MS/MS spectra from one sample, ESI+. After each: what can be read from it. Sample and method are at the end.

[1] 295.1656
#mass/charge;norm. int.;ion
69.0339;2;
70.0655;2;
72.0812;9;C4H10N+
84.0810;3;
85.0285;3;
86.0966;100;C5H12N+
87.1000;5;
98.0602;8;C5H8NO+ (C10H15NO3 lost)
100.0758;7;C5H10NO+ (C10H13NO3 lost)
115.0868;23;C5H11N2O+ (C10H12O3 lost)
120.0808;4;C8H10N+ (C7H13NO4 lost)
123.0442;14;C7H7O2+ (C8H16N2O2 lost)
130.0502;3;
136.0396;2;
136.0759;7;C8H10NO+ (C7H13NO3 lost)
148.0395;6;C8H6NO2+ (C7H17NO2 lost)
159.0654;3;
162.0553;3;
165.0549;7;C9H9O3+ (C6H14N2O lost)
166.0863;2;
182.0815;14;C9H12NO3+ (C6H11NO lost)
261.0977;3;
279.1343;18;C14H19N2O4+ (CH4 lost)
280.1379;2;
295.1657;6;C15H23N2O4+ precursor
Call: Likely H-Leu-Tyr-OH, CC(C)CC(N)C(=O)NC(Cc1ccc(O)cc1)C(=O)O or a close isomer (C15H22N2O4, [M+H]+). Likely class: Carboxylic acids and derivatives. RT = 79 s.
Ranked candidates for C15H22N2O4 [M+H]+: H-Leu-Tyr-OH, CC(C)CC(N)C(=O)NC(Cc1ccc(O)cc1)C(=O)O: 0.17; Ile-Tyr, CCC(C)C(N)C(=O)NC(Cc1ccc(O)cc1)C(=O)O: 0.08; something else: 0.75

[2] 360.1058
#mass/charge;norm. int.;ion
70.0655;9;C4H8N+
72.0812;3;
84.0810;4;C5H10N+
85.0286;6;C4H5O2+
86.0966;29;C5H12N+
105.0337;44;C7H5O+
116.0707;5;C5H10NO2+
127.0392;3;
129.1023;5;
132.1021;3;
136.0621;2;
145.0498;4;
162.0552;4;C9H8NO2+ (C7H11NaO5 lost)
163.0756;100;C10H11O2+ (C6H8NNaO5 lost)
164.0789;11;
165.0547;2;
165.0912;3;
177.0546;2;
199.1808;7;
201.1236;2;
227.1756;2;
239.0232;2;
261.1124;4;
268.0276;3;
301.0486;2;
360.1054;23;C16H19NNaO7+ precursor
Call: C16H19NNaO7+; most likely C16H19NO7 as [M+Na]+. No structure assigned. This ion alone may not settle the call. RT = 81 s

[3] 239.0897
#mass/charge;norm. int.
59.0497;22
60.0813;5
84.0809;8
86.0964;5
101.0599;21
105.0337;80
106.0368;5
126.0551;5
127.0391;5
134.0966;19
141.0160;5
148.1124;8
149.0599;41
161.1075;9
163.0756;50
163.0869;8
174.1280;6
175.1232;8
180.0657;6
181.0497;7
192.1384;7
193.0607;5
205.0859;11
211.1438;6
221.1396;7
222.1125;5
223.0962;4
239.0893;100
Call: The ion is C15H12NO2+. What was isolated is the M+1 isotope of that ion. RT = 79 s

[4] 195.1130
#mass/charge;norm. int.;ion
58.0657;6;C3H8N+ (C7H7NO2 lost)
73.0288;5;C3H5O2+ (C7H10N2 lost)
86.0966;5;C5H12N+ (C5H3NO2 lost)
89.0598;4;
105.0700;4;
107.0493;4;
110.0967;7;C7H12N+ (C3H3NO2 lost)
112.1123;4;C7H14N+ (C3HNO2 lost)
121.0650;5;C8H9O+ (C2H6N2O lost)
122.0601;6;C7H8NO+ (C3H7NO lost)
124.0395;11;C6H6NO2+ (C4H9N lost)
135.0443;19;C8H7O2+ (C2H8N2 lost)
136.0396;24;C7H6NO2+ (C3H9N lost)
137.0601;8;C8H9O2+ (C2H6N2 lost)
139.1232;100;C8H15N2+ (C2O2 lost)
140.1264;10;
149.0964;4;
149.1076;10;C9H13N2+ (CH2O2 lost)
150.0551;5;C8H8NO2+ (C2H7N lost)
150.0914;4;C9H12NO+ (CH3NO lost)
151.0758;6;C9H11O2+ (CH4N2 lost)
153.0549;6;
154.0502;8;
167.1182;61;C9H15N2O+ (CO lost)
168.1216;5;
177.1390;4;
178.0501;5;
195.1130;10;C10H15N2O2+ precursor
Call: [M+H]+ of C10H14N2O2; a weak lead is O=C1C2CCCN2C(=O)C2CCCN12 or something close to it. RT = 82 s.
Ranked candidates for C10H14N2O2 [M+H]+: O=C1C2CCCN2C(=O)C2CCCN12: 0.65; 11-oxo-1,10-diazaspiro[4.6]undec-7-ene-1-carbaldehyde, O=CN1CCCC12CC=CCNC2=O: 0.04; 2,5-bis(dimethylamino)cyclohexa-2,5-diene-1,4-dione, CN(C)C1=CC(=O)C(N(C)C)=CC1=O: 0.04; something else: 0.27

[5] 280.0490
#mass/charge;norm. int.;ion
69.0703;7;C5H9+
70.0655;3;
72.0812;3;
84.0810;3;
86.0966;100;
95.0492;3;
103.1232;10;
114.0663;2;
120.0809;5;
123.0442;4;C7H7O2+ (C2H7NO5S lost)
137.0599;38;C8H9O2+ (CH5NO5S lost)
143.0528;3;
146.0603;3;
149.0236;4;
163.1233;3;
165.0547;5;
166.0863;2;
174.0552;3;
179.0706;9;
202.0498;3;
264.1597;21;
Call: Ion formula probably C9H14NO7S+. A better scan would help confirm this. RT = 80 s

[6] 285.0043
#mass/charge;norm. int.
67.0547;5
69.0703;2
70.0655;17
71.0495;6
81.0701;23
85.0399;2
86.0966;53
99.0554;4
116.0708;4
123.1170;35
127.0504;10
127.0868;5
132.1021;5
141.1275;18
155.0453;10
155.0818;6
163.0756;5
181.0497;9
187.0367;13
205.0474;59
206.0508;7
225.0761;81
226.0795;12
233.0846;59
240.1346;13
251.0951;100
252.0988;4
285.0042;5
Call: Precursor loses SO3 to 205.0474. Low-mass fragments fit 127.0504 C5H7N2O2+, 81.0701 C6H9+, 71.0495 C4H7O+, 70.0655 C4H8N+. RT = 83 s

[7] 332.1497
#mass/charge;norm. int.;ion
86.0602;6;
86.0966;11;
102.0552;2;
105.0337;8;C7H5O+
128.0708;5;
132.1022;2;
149.0600;100;C9H9O2+ (C9H13NO3 lost)
150.0222;4;
150.0633;10;
165.0549;3;
173.0923;13;
199.1810;3;
201.0871;5;
Call: Likely Diethylene glycol dibenzoate, O=C(OCCOCCOC(=O)c1ccccc1)c1ccccc1 or a close isomer (C18H18O5, [M+NH4]+). Likely class: Benzene and substituted derivatives. RT = 83 s.
Ranked candidates for C18H18O5 [M+NH4]+: Diethylene glycol dibenzoate, O=C(OCCOCCOC(=O)c1ccccc1)c1ccccc1: 0.46; something else: 0.54

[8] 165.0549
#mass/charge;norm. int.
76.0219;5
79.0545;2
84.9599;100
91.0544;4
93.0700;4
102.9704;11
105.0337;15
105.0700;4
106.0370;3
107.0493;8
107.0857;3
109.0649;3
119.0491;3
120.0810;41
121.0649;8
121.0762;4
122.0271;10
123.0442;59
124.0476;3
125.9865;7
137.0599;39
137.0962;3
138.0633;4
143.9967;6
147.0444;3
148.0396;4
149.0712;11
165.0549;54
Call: Precursor loses CO to 137.0599, C2H2O to 123.0442, C2H4O2 to 105.0337. Low-mass fragments fit 137.0599 C8H9O2+, 123.0442 C7H7O2+, 121.0649 C8H9O+, 107.0493 C7H7O+. RT = 86 s

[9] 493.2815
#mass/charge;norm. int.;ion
58.0656;6;C3H8N+
70.0655;7;C4H8N+
72.0812;8;C4H10N+
84.0810;34;C5H10N+
98.0965;37;C6H12N+
100.0757;16;C5H10NO+
112.1122;100;C7H14N+
113.0710;10;C5H9N2O+
113.1156;7;
129.1388;68;C7H17N2+
155.1181;59;C8H15N2O+
171.1494;6;C9H19N2O+
198.1604;31;C10H20N3O+
212.1760;33;C11H22N3O+
219.0806;6;C16H11O+
225.0914;6;C15H13O2+
229.2025;16;C11H25N4O+
237.0917;6;C16H13O2+
240.1711;21;C12H22N3O2+
247.0757;6;C17H11O2+
251.0707;29;C16H11O3+
251.1069;11;C17H15O2+
265.0861;23;C17H13O3+
322.1445;10;C20H20NO3+ (C8H17N3O lost)
348.1234;11;C21H18NO4+ (C7H19N3 lost)
464.2545;10;C27H34N3O4+ (CH3N lost)
476.2556;7;C28H34N3O4+ (NH3 lost)
493.2814;89;C28H37N4O4+ precursor
Call: [M+H]+ of C28H36N4O4; a weak lead is O=C1C2c3cc(ccc3OC2c2ccc(O)cc2)C2CC(O)=NCCCN1CCCCNCCCN2 or something close to it. Likely class: 2-arylbenzofuran flavonoids. RT = 95 s.
Ranked candidates for C28H36N4O4 [M+H]+: O=C1C2c3cc(ccc3OC2c2ccc(O)cc2)C2CC(O)=NCCCN1CCCCNCCCN2: 0.36; O=C1CC2NCCCNCCCCN(CCCN1)C(=O)C1c3c(cccc32)OC1c1ccc(O)cc1: 0.12; O=C1CC2NCCCNCCCCN(CCCN1)C(=O)C=Cc1ccc(O)c(c1)Oc1ccc2cc1: 0.09; O=C1CC2NCCCCNCCCN(CCCN1)C(=O)C1c3cc2ccc3OC1c1ccc(O)cc1: 0.06; something else: 0.37

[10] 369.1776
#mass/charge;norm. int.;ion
70.0655;29;C4H8N+
72.0811;8;C4H10N+
85.0286;12;C4H5O2+
86.0966;3;
110.0715;4;
116.0708;100;C5H10NO2+
117.0740;4;
120.0809;2;
127.0392;4;
127.0868;13;C6H11N2O+
136.0760;3;
146.0601;3;
155.0816;3;
162.0551;69;C9H8NO2+
163.0582;5;
164.0708;9;C9H10NO2+
173.0923;35;C7H13N2O3+ (C9H12N2O3 lost)
181.0862;2;
182.0815;4;
190.0499;17;C10H8NO3+ (C6H17N3O3 lost)
192.0654;5;C10H10NO3+ (C6H15N3O3 lost)
197.0923;46;C9H13N2O3+ (C7H12N2O3 lost)
198.0957;5;
204.0659;3;
208.0607;28;C10H10NO4+ (C6H15N3O2 lost)
254.1141;9;C11H16N3O4+ (C5H9NO2 lost)
286.0716;5;
351.1664;3;
Call: Ion formula probably C16H25N4O6+. RT = 85 s

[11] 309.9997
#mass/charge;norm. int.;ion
70.0655;12;
84.0810;18;
86.0966;15;
107.0857;6;
114.0664;14;
120.0809;11;
126.0218;14;
136.0758;6;
149.0964;8;
153.0548;10;C8H9O3+ (C2NNaO4S lost)
158.0604;9;
162.0553;16;C9H8NO2+ (CHNaO5S lost)
165.0548;6;C9H9O3+ (CNNaO4S lost)
166.0863;6;
184.0370;28;C9H7NNaO2+ (CH2O5S lost)
195.0652;19;
205.0974;9;
207.1493;7;
213.0757;10;
216.1022;9;
230.0427;100;C10H9NNaO4+ (SO3 lost)
231.0461;10;
260.0918;6;
263.9939;16;C9H7NNaO5S+ (CH2O2 lost)
291.0980;11;
292.1183;14;
293.1022;19;
309.9993;19;C10H9NNaO7S+ precursor
Call: Ion formula probably C10H9NNaO7S+. This ion alone may not settle the call. RT = 73 s

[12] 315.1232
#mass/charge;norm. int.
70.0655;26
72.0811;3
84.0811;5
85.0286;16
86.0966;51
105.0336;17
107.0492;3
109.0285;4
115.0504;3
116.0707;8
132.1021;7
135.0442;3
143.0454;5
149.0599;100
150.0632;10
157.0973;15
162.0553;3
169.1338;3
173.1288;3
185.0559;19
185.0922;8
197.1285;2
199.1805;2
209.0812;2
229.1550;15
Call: Low-mass fragments fit 157.0973 C7H13N2O2+, 143.0454 C5H7N2O3+, 132.1021 C6H14NO2+, 116.0707 C5H10NO2+, 86.0966 C5H12N+, 85.0286 C4H5O2+, 70.0655 C4H8N+. RT = 79 s

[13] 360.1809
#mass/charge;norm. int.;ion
70.0655;5;
72.0812;5;
74.0604;3;
81.0337;2;
84.0445;3;
84.0810;4;
85.0287;7;C4H5O2+
86.0966;13;
105.0337;39;C7H5O+
116.0708;4;
129.1026;5;
130.0501;7;
137.0599;4;
140.0707;3;
144.0659;9;
144.1021;3;
145.0497;4;
161.0923;12;
162.0552;2;
163.0756;100;C10H11O2+ (C10H15NO3 lost)
164.0790;10;
165.0551;7;C9H9O3+ (C11H17NO2 lost)
173.1290;5;
181.0496;2;
201.1235;3;
203.1026;4;
215.1396;5;
231.0976;2;
Call: [M+NH4]+ of C20H22O5; a weak lead is 3-(2-benzoyloxypropoxy)propyl benzoate, CC(COCCCOC(=O)c1ccccc1)OC(=O)c1ccccc1 or something close to it. Likely class: Benzene and substituted derivatives. RT = 76 s.
Ranked candidates for C20H22O5 [M+NH4]+: Di(propylene glycol) dibenzoate, CC(COCC(C)OC(=O)c1ccccc1)OC(=O)c1ccccc1: 0.30; 2-(2-benzoyloxypropoxy)propyl benzoate, CC(COC(=O)c1ccccc1)OCC(C)OC(=O)c1ccccc1: 0.23; 3-(3-benzoyloxypropoxy)propyl benzoate, O=C(OCCCOCCCOC(=O)c1ccccc1)c1ccccc1: 0.09; 2-(1-benzoyloxypropan-2-yloxy)propyl benzoate, CC(COC(=O)c1ccccc1)OC(C)COC(=O)c1ccccc1: 0.06; 3-(2-benzoyloxypropoxy)propyl benzoate, CC(COCCCOC(=O)c1ccccc1)OC(=O)c1ccccc1: 0.03; something else: 0.29

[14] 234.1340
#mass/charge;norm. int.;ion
55.0548;5;C4H7+ (C6H13NO5 lost)
69.0703;7;C5H9+ (C5H11NO5 lost)
70.0655;16;C4H8N+ (C6H12O5 lost)
72.0448;8;C3H6NO+ (C7H14O4 lost)
72.0812;6;C4H10N+ (C6H10O5 lost)
74.0604;8;C3H8NO+ (C7H12O4 lost)
81.0702;8;C6H9+ (C4H11NO5 lost)
83.0858;4;C6H11+ (C4H9NO5 lost)
84.0810;22;C5H10N+ (C5H10O5 lost)
86.0966;8;C5H12N+ (C5H8O5 lost)
90.0551;100;C3H8NO2+ (C7H12O3 lost)
97.0649;6;C6H9O+ (C4H11NO4 lost)
98.0238;7;C4H4NO2+ (C6H16O3 lost)
99.0806;10;C6H11O+ (C4H9NO4 lost)
109.0650;18;C7H9O+ (C3H11NO4 lost)
115.0755;5;C6H11O2+ (C4H9NO3 lost)
116.0344;13;C4H6NO3+ (C6H14O2 lost)
135.0806;13;C9H11O+ (CH9NO4 lost)
138.0915;16;C8H12NO+ (C2H8O4 lost)
147.0443;14;
153.0912;12;C9H13O2+ (CH7NO3 lost)
155.0705;11;C8H11O3+ (C2H9NO2 lost)
181.0861;24;C10H13O3+ (2 H2O + NH3 lost)
198.1126;38;C10H16NO3+ (2 H2O lost)
199.0967;15;C10H15O4+ (H2O + NH3 lost)
216.1235;25;C10H18NO4+ (H2O lost)
217.1072;10;C10H17O5+ (NH3 lost)
234.1339;31;C10H20NO5+ precursor
Call: C10H20NO5+; most likely C10H19NO5 as [M+H]+. No structure assigned. RT = 78 s.
Ranked candidates for C10H19NO5 [M+H]+: CC(O)C(C)(C)C(O)C(=O)NCCC(=O)O: 0.22; CC(C)(CCO)C(O)C(=O)NCCC(=O)O: 0.09; something else: 0.69

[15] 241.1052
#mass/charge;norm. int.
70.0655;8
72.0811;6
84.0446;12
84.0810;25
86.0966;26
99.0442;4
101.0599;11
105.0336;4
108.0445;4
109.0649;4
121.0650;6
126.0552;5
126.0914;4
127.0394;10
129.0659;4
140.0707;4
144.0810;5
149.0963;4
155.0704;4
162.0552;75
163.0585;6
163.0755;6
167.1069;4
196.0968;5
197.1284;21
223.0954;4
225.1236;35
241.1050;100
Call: Low-mass fragments fit 155.0704 C8H11O3+, 144.0810 C10H10N+, 109.0649 C7H9O+, 108.0445 C6H6NO+, 101.0599 C5H9O2+, 86.0966 C5H12N+, 84.0810 C5H10N+, 84.0446 C4H6NO+, 72.0811 C4H10N+, 70.0655 C4H8N+. RT = 75 s

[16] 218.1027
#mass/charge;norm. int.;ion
55.0548;5;C4H7+ (C5H9NO5 lost)
72.0812;100;C4H10N+ (C5H6O5 lost)
73.0288;4;C3H5O2+ (C6H11NO3 lost)
73.0845;4;
74.0603;4;C3H8NO+ (C6H8O4 lost)
86.0966;59;C5H12N+ (C4H4O5 lost)
87.0999;6;
93.0700;4;C7H9+ (C2H7NO5 lost)
100.0394;17;C4H6NO2+ (C5H10O3 lost)
101.0235;35;C4H5O3+ (C5H11NO2 lost)
104.0709;5;C4H10NO2+ (C5H6O3 lost)
109.1013;7;C8H13+ (CH3NO5 lost)
111.0441;4;C6H7O2+ (C3H9NO3 lost)
118.0864;18;C5H12NO2+ (C4H4O3 lost)
119.0859;4;
135.0807;13;
137.0962;5;
139.0756;6;C8H11O2+ (CH5NO3 lost)
153.0913;9;
154.0865;42;C8H12NO2+ (CH2O2 + H2O lost)
154.1228;32;
172.0971;26;C8H14NO3+ (CH2O2 lost)
172.1334;30;
181.0860;8;
191.0703;4;
199.0969;4;
200.0919;13;C9H14NO4+ (H2O lost)
200.1281;7;
Call: [M+H]+ of C9H15NO5; best candidate, uncertain: 2-(3-carboxypropanoylamino)-3-methylbutanoic acid, CC(C)C(NC(=O)CCC(=O)O)C(=O)O. Likely class: Carboxylic acids and derivatives. RT = 77 s.
Ranked candidates for C9H15NO5 [M+H]+: 2-(3-carboxypropanoylamino)-3-methylbutanoic acid, CC(C)C(NC(=O)CCC(=O)O)C(=O)O: 0.65; something else: 0.35

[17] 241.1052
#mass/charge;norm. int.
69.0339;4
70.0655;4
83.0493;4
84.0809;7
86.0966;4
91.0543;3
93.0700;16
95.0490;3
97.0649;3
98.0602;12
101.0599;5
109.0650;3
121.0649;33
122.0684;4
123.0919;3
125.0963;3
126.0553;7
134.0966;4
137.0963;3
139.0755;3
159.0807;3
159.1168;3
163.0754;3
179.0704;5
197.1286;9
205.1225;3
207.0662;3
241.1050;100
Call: Low-mass fragments fit 139.0755 C8H11O2+, 134.0966 C9H12N+, 125.0963 C8H13O+, 123.0919 C7H11N2+, 121.0649 C8H9O+, 101.0599 C5H9O2+, 98.0602 C5H8NO+, 97.0649 C6H9O+, 95.0490 C6H7O+, 93.0700 C7H9+, 91.0543 C7H7+, 86.0966 C5H12N+, 84.0809 C5H10N+, 83.0493 C5H7O+, 70.0655 C4H8N+, 69.0339 C4H5O+. RT = 97 s

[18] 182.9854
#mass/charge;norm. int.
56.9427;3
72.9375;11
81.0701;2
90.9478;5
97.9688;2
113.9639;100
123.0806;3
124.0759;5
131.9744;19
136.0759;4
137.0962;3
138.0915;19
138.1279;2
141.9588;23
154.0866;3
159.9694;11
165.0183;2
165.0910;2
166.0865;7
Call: Likely inorganic or metal-containing ion. RT = 78 s

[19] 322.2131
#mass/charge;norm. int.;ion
86.0966;2;C5H12N+
144.0810;49;C10H10N+ (C7H18N2O3 lost)
145.0844;3;
151.1233;10;C9H15N2+ (C8H13NO3 lost)
152.1264;1;
156.0812;1;
173.1076;9;C11H13N2+ (C6H15NO3 lost)
174.0763;4;
185.1075;5;
234.1970;2;C14H24N3+ (C3H4O3 lost)
235.1807;5;C14H23N2O+ (C3H5NO2 lost)
260.1034;8;
276.1235;4;
276.2076;2;C16H26N3O+ (CH2O2 lost)
278.1140;12;
278.2231;12;C16H28N3O+ (CO2 lost)
279.1172;1;
279.2265;2;
280.2023;8;C15H26N3O2+ (C2H2O lost)
281.2057;1;
288.1235;3;
304.2027;1;
305.1499;5;
322.2130;100;C17H28N3O3+ precursor
Call: Ion formula probably C17H28N3O3+. A better scan would help confirm this. RT = 101 s.
Ranked candidates for C17H27N3O3 [M+H]+: CC(=O)NC(CCCCNCCCCc1cccnc1)C(=O)O (in silico): 0.12; something else: 0.88

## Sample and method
Organism: Mus musculus
Instrument: Q Exactive
Material: feces
Method: C18 positive mode DDA Q Exactive
Project: Maternal Infant Mouse Antibiotics
Tags: antibiotics, milk
MassIVE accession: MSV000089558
